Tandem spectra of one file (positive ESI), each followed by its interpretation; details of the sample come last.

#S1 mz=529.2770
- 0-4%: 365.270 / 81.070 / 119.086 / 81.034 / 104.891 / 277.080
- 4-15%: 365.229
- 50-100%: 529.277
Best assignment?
Best ion formula, uncertain: C28H42NaO8+. Energy setting: 27.5.

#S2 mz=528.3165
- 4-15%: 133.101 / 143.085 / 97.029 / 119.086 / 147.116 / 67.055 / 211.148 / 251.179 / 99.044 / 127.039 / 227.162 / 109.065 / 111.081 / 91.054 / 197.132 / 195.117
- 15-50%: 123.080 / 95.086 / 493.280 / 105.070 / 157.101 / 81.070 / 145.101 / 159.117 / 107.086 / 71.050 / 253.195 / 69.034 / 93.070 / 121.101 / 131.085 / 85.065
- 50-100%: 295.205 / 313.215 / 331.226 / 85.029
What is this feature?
C27H46NO9+; most likely C27H42O9 as [M+NH4]+. No structure assigned. Likely class: Steroids and steroid derivatives. Confidence 0.98. Energy setting: 27.5.
Assigned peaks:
m/z 493.280 C27H41O8+ (H2O + NH3 lost)
m/z 253.195 C19H25+
m/z 251.179 C19H23+
m/z 211.148 C16H19+
m/z 197.132 C15H17+
m/z 195.117 C15H15+
m/z 159.117 C12H15+
m/z 157.101 C12H13+
m/z 147.116 C11H15+
m/z 145.101 C11H13+
m/z 143.085 C11H11+
m/z 133.101 C10H13+
m/z 131.085 C10H11+
m/z 127.039 C6H7O3+
m/z 123.080 C8H11O+
m/z 121.101 C9H13+
m/z 119.086 C9H11+
m/z 111.081 C7H11O+
m/z 109.065 C7H9O+
m/z 107.086 C8H11+
m/z 105.070 C8H9+
m/z 99.044 C5H7O2+
m/z 97.029 C5H5O2+
m/z 95.086 C7H11+
m/z 93.070 C7H9+
m/z 91.054 C7H7+
m/z 85.065 C5H9O+
m/z 85.029 C4H5O2+
m/z 81.070 C6H9+
m/z 71.050 C4H7O+
m/z 69.034 C4H5O+
m/z 67.055 C5H7+

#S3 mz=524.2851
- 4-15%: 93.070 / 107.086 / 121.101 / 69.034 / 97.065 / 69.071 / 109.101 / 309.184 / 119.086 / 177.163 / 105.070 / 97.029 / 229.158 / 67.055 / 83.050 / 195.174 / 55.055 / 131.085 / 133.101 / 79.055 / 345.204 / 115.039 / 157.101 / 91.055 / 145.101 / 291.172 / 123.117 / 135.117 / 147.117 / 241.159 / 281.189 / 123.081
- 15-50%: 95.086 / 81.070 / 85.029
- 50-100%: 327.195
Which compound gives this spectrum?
C27H42NO9+; most likely C27H38O9 as [M+NH4]+. No structure assigned. Confidence 0.86. Energy setting: 27.5.
Assigned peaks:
m/z 327.195 C21H27O3+
m/z 241.159 C17H21O+
m/z 229.158 C16H21O+
m/z 195.174 C13H23O+
m/z 177.163 C13H21+
m/z 157.101 C12H13+
m/z 147.117 C11H15+
m/z 145.101 C11H13+
m/z 135.117 C10H15+
m/z 133.101 C10H13+
m/z 131.085 C10H11+
m/z 123.117 C9H15+
m/z 123.081 C8H11O+
m/z 121.101 C9H13+
m/z 119.086 C9H11+
m/z 115.039 C5H7O3+
m/z 109.101 C8H13+
m/z 107.086 C8H11+
m/z 105.070 C8H9+
m/z 97.065 C6H9O+
m/z 97.029 C5H5O2+
m/z 95.086 C7H11+
m/z 93.070 C7H9+
m/z 91.055 C7H7+
m/z 85.029 C4H5O2+
m/z 83.050 C5H7O+
m/z 81.070 C6H9+
m/z 79.055 C6H7+
m/z 69.071 C5H9+
m/z 69.034 C4H5O+
m/z 67.055 C5H7+
m/z 55.055 C4H7+

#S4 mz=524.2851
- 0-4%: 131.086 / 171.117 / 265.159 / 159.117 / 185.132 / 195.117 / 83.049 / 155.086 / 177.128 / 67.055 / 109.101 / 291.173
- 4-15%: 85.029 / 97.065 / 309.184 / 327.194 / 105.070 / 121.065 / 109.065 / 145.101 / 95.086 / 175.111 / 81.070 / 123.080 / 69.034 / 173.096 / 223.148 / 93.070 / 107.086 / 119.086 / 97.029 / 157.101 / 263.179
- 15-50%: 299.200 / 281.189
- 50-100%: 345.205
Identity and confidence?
C27H42NO9+; most likely C27H38O9 as [M+NH4]+. No structure assigned. Confidence 0.82. Energy setting: 27.5.
Assigned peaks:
m/z 345.205 C21H29O4+
m/z 281.189 C20H25O+
m/z 223.148 C17H19+
m/z 175.111 C12H15O+
m/z 173.096 C12H13O+
m/z 157.101 C12H13+
m/z 145.101 C11H13+
m/z 123.080 C8H11O+
m/z 121.065 C8H9O+
m/z 119.086 C9H11+
m/z 109.065 C7H9O+
m/z 107.086 C8H11+
m/z 105.070 C8H9+
m/z 97.065 C6H9O+
m/z 97.029 C5H5O2+
m/z 95.086 C7H11+
m/z 93.070 C7H9+
m/z 85.029 C4H5O2+
m/z 81.070 C6H9+
m/z 69.034 C4H5O+

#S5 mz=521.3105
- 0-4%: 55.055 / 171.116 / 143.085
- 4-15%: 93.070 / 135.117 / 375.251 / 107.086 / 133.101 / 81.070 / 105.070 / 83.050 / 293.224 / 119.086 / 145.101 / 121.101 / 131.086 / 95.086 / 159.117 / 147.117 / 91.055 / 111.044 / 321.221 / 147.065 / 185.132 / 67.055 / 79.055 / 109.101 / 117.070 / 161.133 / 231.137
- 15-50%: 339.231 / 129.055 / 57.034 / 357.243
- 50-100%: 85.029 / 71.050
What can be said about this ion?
Likely CC1OC(OC2CCC3(C)C(CCC4C3CCC3(C)C(C5=CC(=O)OC5)CCC43O)C2)C(O)C(O)C1O or a close isomer (C29H44O8, [M+H]+). Likely class: Steroids and steroid derivatives. Confidence 0.82. Energy setting: 27.5.
Assigned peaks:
m/z 357.243 C23H33O3+
m/z 339.231 C23H31O2+
m/z 231.137 C15H19O2+
m/z 185.132 C14H17+
m/z 161.133 C12H17+
m/z 159.117 C12H15+
m/z 147.117 C11H15+
m/z 147.065 C6H11O4+
m/z 145.101 C11H13+
m/z 135.117 C10H15+
m/z 133.101 C10H13+
m/z 131.086 C10H11+
m/z 129.055 C6H9O3+
m/z 121.101 C9H13+
m/z 119.086 C9H11+
m/z 117.070 C9H9+
m/z 111.044 C6H7O2+
m/z 109.101 C8H13+
m/z 107.086 C8H11+
m/z 105.070 C8H9+
m/z 95.086 C7H11+
m/z 93.070 C7H9+
m/z 91.055 C7H7+
m/z 85.029 C4H5O2+
m/z 83.050 C5H7O+
m/z 81.070 C6H9+
m/z 79.055 C6H7+
m/z 71.050 C4H7O+
m/z 67.055 C5H7+
m/z 57.034 C3H5O+
Ranked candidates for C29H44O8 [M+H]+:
CC1OC(OC2CCC3(C)C(CCC4C3CCC3(C)C(C5=CC(=O)OC5)CCC43O)C2)C(O)C(O)C1O (34%)
CC1OC(OC2CCC3(C)C(CCC4C5CCC(C6=CC(=O)OC6)C5(C)CC(O)C43)C2)C(O)C(O)C1O (4%)
CC1OC(OC2CCC3(C)C(CCC4C3CCC3(C)C5(C=CC(=O)OC5)CCC43O)C2)C(O)C(O)C1O (3%)
other (59%)

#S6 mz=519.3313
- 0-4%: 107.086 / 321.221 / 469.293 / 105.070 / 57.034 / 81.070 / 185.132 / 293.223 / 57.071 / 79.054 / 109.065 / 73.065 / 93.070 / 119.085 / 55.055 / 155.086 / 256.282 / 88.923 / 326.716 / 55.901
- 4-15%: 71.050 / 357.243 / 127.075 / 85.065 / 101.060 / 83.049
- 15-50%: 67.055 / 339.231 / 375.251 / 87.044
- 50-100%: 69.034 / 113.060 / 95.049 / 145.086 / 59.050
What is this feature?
[M+H]+ of C30H46O7; a weak lead is Somalin, COC1CC(OC2CCC3(C)C(CCC4C3CCC3(C)C(C5=CC(=O)OC5)CCC43O)C2)OC(C)C1O or something close to it. Likely class: Steroids and steroid derivatives. Confidence 0.59. Energy setting: 27.5.
Assigned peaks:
m/z 357.243 C23H33O3+
m/z 339.231 C23H31O2+
m/z 145.086 C7H13O3+
m/z 127.075 C7H11O2+
m/z 113.060 C6H9O2+
m/z 101.060 C5H9O2+
m/z 95.049 C6H7O+
m/z 87.044 C4H7O2+
m/z 85.065 C5H9O+
m/z 83.049 C5H7O+
m/z 71.050 C4H7O+
m/z 69.034 C4H5O+
m/z 67.055 C5H7+
m/z 59.050 C3H7O+

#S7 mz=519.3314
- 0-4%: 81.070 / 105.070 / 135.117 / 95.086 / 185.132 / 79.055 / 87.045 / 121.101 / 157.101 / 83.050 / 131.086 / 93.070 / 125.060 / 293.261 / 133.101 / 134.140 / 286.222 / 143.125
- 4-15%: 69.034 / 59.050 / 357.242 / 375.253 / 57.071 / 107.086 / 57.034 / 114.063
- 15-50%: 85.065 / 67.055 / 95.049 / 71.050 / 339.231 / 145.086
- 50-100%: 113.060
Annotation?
[M+H]+ of C30H46O7; a weak lead is Somalin, COC1CC(OC2CCC3(C)C(CCC4C3CCC3(C)C(C5=CC(=O)OC5)CCC43O)C2)OC(C)C1O or something close to it. Likely class: Steroids and steroid derivatives. Confidence 0.59. Energy setting: 27.5.
Assigned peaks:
m/z 375.253 C23H35O4+
m/z 357.242 C23H33O3+
m/z 145.086 C7H13O3+
m/z 113.060 C6H9O2+
m/z 107.086 C8H11+
m/z 95.049 C6H7O+
m/z 85.065 C5H9O+
m/z 71.050 C4H7O+
m/z 69.034 C4H5O+
m/z 67.055 C5H7+
m/z 59.050 C3H7O+
m/z 57.071 C4H9+
m/z 57.034 C3H5O+

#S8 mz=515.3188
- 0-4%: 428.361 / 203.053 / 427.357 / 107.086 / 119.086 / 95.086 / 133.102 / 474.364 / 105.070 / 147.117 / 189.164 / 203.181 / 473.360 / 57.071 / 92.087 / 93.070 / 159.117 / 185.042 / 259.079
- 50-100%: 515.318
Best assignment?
Low-mass fragments fit 159.117 C12H15+, 147.117 C11H15+, 133.102 C10H13+, 119.086 C9H11+, 107.086 C8H11+, 105.070 C8H9+, 95.086 C7H11+, 93.070 C7H9+. Energy setting: 27.5.

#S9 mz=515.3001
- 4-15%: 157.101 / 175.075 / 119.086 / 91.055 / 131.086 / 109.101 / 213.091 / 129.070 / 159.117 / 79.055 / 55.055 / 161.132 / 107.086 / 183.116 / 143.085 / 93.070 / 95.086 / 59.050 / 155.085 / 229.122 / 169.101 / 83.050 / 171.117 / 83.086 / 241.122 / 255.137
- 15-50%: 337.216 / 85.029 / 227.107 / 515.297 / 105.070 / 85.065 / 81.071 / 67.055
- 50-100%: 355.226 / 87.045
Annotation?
Best ion formula, uncertain: C30H43O7+. Confidence 0.88. Energy setting: 27.5.
Assigned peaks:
m/z 515.297 C30H43O7+ (precursor)
m/z 355.226 C23H31O3+
m/z 337.216 C23H29O2+
m/z 241.122 C16H17O2+
m/z 229.122 C15H17O2+
m/z 227.107 C15H15O2+
m/z 213.091 C14H13O2+
m/z 183.116 C14H15+
m/z 175.075 C11H11O2+
m/z 171.117 C13H15+
m/z 169.101 C13H13+
m/z 161.132 C12H17+
m/z 159.117 C12H15+
m/z 157.101 C12H13+
m/z 143.085 C11H11+
m/z 131.086 C10H11+
m/z 129.070 C10H9+
m/z 119.086 C9H11+
m/z 109.101 C8H13+
m/z 107.086 C8H11+
m/z 105.070 C8H9+
m/z 95.086 C7H11+
m/z 93.070 C7H9+
m/z 91.055 C7H7+
m/z 87.045 C4H7O2+
m/z 85.065 C5H9O+
m/z 85.029 C4H5O2+
m/z 83.086 C6H11+
m/z 83.050 C5H7O+
m/z 81.071 C6H9+
m/z 79.055 C6H7+
m/z 67.055 C5H7+
m/z 59.050 C3H7O+
m/z 55.055 C4H7+
Ranked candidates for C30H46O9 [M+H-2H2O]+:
Acovenoside A, COC1C(O)C(C)OC(OC2CC(O)C3(C)C(CCC4C3CCC3(C)C(C5=CC(=O)OC5)CCC43O)C2)C1O (20%)
other (80%)

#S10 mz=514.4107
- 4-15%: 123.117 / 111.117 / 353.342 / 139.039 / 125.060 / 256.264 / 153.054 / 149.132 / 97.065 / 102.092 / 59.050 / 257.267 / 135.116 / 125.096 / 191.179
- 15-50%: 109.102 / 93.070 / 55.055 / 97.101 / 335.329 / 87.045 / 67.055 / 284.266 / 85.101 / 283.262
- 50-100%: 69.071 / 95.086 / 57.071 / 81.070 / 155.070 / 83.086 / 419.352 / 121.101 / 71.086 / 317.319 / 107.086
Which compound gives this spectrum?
Low-mass fragments fit 155.070 C8H11O3+, 149.132 C11H17+, 139.039 C7H7O3+, 125.096 C8H13O+, 125.060 C7H9O2+, 123.117 C9H15+, 121.101 C9H13+, 111.117 C8H15+, 109.102 C8H13+, 107.086 C8H11+, 102.092 C5H12NO+, 97.101 C7H13+, 97.065 C6H9O+, 95.086 C7H11+, 93.070 C7H9+, 87.045 C4H7O2+, 85.101 C6H13+, 83.086 C6H11+, 81.070 C6H9+, 71.086 C5H11+, 67.055 C5H7+. Energy setting: 27.5.

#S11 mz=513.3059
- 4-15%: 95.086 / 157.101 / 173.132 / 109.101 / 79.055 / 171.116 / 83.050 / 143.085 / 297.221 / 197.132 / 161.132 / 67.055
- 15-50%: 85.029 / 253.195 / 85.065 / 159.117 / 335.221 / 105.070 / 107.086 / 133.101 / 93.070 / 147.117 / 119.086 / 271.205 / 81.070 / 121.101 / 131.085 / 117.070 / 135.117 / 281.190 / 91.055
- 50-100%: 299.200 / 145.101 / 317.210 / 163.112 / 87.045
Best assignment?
C27H45O9+; most likely C27H44O9 as [M+H]+. No structure assigned. Confidence 0.82. Energy setting: 27.5.
Assigned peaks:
m/z 335.221 C20H31O4+
m/z 317.210 C20H29O3+
m/z 281.190 C20H25O+
m/z 271.205 C19H27O+
m/z 253.195 C19H25+
m/z 197.132 C15H17+
m/z 173.132 C13H17+
m/z 171.116 C13H15+
m/z 163.112 C11H15O+
m/z 161.132 C12H17+
m/z 159.117 C12H15+
m/z 157.101 C12H13+
m/z 147.117 C11H15+
m/z 145.101 C11H13+
m/z 143.085 C11H11+
m/z 135.117 C10H15+
m/z 133.101 C10H13+
m/z 131.085 C10H11+
m/z 121.101 C9H13+
m/z 119.086 C9H11+
m/z 117.070 C9H9+
m/z 109.101 C8H13+
m/z 107.086 C8H11+
m/z 105.070 C8H9+
m/z 95.086 C7H11+
m/z 93.070 C7H9+
m/z 91.055 C7H7+
m/z 87.045 C4H7O2+
m/z 85.065 C5H9O+
m/z 85.029 C4H5O2+
m/z 83.050 C5H7O+
m/z 81.070 C6H9+
m/z 79.055 C6H7+
m/z 67.055 C5H7+

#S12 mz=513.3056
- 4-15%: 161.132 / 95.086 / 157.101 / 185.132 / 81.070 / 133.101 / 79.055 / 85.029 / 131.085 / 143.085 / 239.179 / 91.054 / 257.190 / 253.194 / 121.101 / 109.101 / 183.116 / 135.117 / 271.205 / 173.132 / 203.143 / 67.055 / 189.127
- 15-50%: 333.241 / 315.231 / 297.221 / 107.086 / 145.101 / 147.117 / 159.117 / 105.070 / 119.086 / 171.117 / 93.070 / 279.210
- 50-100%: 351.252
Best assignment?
C27H45O9+; most likely C27H44O9 as [M+H]+. No structure assigned. Likely class: Steroids and steroid derivatives. Confidence 0.97. Energy setting: 27.5.
Assigned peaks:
m/z 257.190 C18H25O+
m/z 239.179 C18H23+
m/z 203.143 C14H19O+
m/z 189.127 C13H17O+
m/z 185.132 C14H17+
m/z 183.116 C14H15+
m/z 173.132 C13H17+
m/z 171.117 C13H15+
m/z 161.132 C12H17+
m/z 159.117 C12H15+
m/z 157.101 C12H13+
m/z 147.117 C11H15+
m/z 145.101 C11H13+
m/z 143.085 C11H11+
m/z 135.117 C10H15+
m/z 133.101 C10H13+
m/z 131.085 C10H11+
m/z 121.101 C9H13+
m/z 119.086 C9H11+
m/z 109.101 C8H13+
m/z 107.086 C8H11+
m/z 105.070 C8H9+
m/z 95.086 C7H11+
m/z 93.070 C7H9+
m/z 91.054 C7H7+
m/z 85.029 C4H5O2+
m/z 81.070 C6H9+
m/z 79.055 C6H7+
m/z 67.055 C5H7+

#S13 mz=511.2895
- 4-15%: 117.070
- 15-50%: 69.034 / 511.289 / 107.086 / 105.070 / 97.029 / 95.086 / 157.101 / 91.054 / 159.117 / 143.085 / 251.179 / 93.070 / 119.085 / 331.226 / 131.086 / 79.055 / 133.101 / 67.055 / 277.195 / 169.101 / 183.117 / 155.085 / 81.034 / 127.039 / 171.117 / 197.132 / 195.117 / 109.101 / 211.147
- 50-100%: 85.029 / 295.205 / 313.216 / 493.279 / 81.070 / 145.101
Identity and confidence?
C27H43O9+; most likely C27H42O9 as [M+H]+. No structure assigned. Likely class: Steroids and steroid derivatives. Confidence 0.82. Energy setting: 27.5.
Assigned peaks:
m/z 511.289 C27H43O9+ (precursor)
m/z 493.279 C27H41O8+ (H2O lost)
m/z 331.226 C21H31O3+
m/z 313.216 C21H29O2+
m/z 277.195 C21H25+
m/z 251.179 C19H23+
m/z 211.147 C16H19+
m/z 197.132 C15H17+
m/z 195.117 C15H15+
m/z 183.117 C14H15+
m/z 171.117 C13H15+
m/z 169.101 C13H13+
m/z 159.117 C12H15+
m/z 157.101 C12H13+
m/z 155.085 C12H11+
m/z 145.101 C11H13+
m/z 143.085 C11H11+
m/z 133.101 C10H13+
m/z 131.086 C10H11+
m/z 127.039 C6H7O3+
m/z 119.085 C9H11+
m/z 117.070 C9H9+
m/z 109.101 C8H13+
m/z 107.086 C8H11+
m/z 105.070 C8H9+
m/z 97.029 C5H5O2+
m/z 95.086 C7H11+
m/z 93.070 C7H9+
m/z 91.054 C7H7+
m/z 85.029 C4H5O2+
m/z 81.070 C6H9+
m/z 81.034 C5H5O+
m/z 79.055 C6H7+
m/z 69.034 C4H5O+
m/z 67.055 C5H7+

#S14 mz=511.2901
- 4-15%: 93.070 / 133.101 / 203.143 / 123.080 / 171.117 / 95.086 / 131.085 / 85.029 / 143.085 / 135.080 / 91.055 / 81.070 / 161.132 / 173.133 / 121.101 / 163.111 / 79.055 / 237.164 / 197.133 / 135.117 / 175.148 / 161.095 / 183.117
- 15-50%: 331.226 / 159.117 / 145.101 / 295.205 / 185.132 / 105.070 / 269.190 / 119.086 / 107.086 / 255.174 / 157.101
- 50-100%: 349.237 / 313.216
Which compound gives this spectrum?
C27H43O9+; most likely C27H42O9 as [M+H]+. No structure assigned. Likely class: Steroids and steroid derivatives. Confidence 0.82. Energy setting: 27.5.
Assigned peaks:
m/z 349.237 C21H33O4+
m/z 331.226 C21H31O3+
m/z 313.216 C21H29O2+
m/z 269.190 C19H25O+
m/z 237.164 C18H21+
m/z 203.143 C14H19O+
m/z 197.133 C15H17+
m/z 185.132 C14H17+
m/z 183.117 C14H15+
m/z 175.148 C13H19+
m/z 173.133 C13H17+
m/z 171.117 C13H15+
m/z 163.111 C11H15O+
m/z 161.132 C12H17+
m/z 161.095 C11H13O+
m/z 159.117 C12H15+
m/z 157.101 C12H13+
m/z 145.101 C11H13+
m/z 143.085 C11H11+
m/z 135.117 C10H15+
m/z 135.080 C9H11O+
m/z 133.101 C10H13+
m/z 131.085 C10H11+
m/z 123.080 C8H11O+
m/z 121.101 C9H13+
m/z 119.086 C9H11+
m/z 107.086 C8H11+
m/z 105.070 C8H9+
m/z 95.086 C7H11+
m/z 93.070 C7H9+
m/z 91.055 C7H7+
m/z 85.029 C4H5O2+
m/z 81.070 C6H9+
m/z 79.055 C6H7+

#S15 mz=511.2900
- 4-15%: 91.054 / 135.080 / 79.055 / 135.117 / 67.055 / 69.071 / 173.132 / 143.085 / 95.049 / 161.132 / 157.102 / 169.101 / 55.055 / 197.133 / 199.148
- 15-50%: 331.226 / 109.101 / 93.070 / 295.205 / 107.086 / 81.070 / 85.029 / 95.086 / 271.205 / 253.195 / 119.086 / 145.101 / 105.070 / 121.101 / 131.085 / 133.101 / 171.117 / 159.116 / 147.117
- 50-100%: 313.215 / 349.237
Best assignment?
C27H43O9+; most likely C27H42O9 as [M+H]+. No structure assigned. Likely class: Steroids and steroid derivatives. Confidence 0.82. Energy setting: 27.5.
Assigned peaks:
m/z 349.237 C21H33O4+
m/z 313.215 C21H29O2+
m/z 271.205 C19H27O+
m/z 253.195 C19H25+
m/z 199.148 C15H19+
m/z 197.133 C15H17+
m/z 173.132 C13H17+
m/z 171.117 C13H15+
m/z 169.101 C13H13+
m/z 161.132 C12H17+
m/z 159.116 C12H15+
m/z 157.102 C12H13+
m/z 147.117 C11H15+
m/z 145.101 C11H13+
m/z 143.085 C11H11+
m/z 135.117 C10H15+
m/z 135.080 C9H11O+
m/z 133.101 C10H13+
m/z 131.085 C10H11+
m/z 121.101 C9H13+
m/z 119.086 C9H11+
m/z 109.101 C8H13+
m/z 107.086 C8H11+
m/z 105.070 C8H9+
m/z 95.086 C7H11+
m/z 95.049 C6H7O+
m/z 93.070 C7H9+
m/z 91.054 C7H7+
m/z 85.029 C4H5O2+
m/z 81.070 C6H9+
m/z 79.055 C6H7+
m/z 69.071 C5H9+
m/z 67.055 C5H7+
m/z 55.055 C4H7+

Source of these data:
Organism listed for the study: Crataegus pinnatifida
Mass spectrometer: Q Exactive
Project: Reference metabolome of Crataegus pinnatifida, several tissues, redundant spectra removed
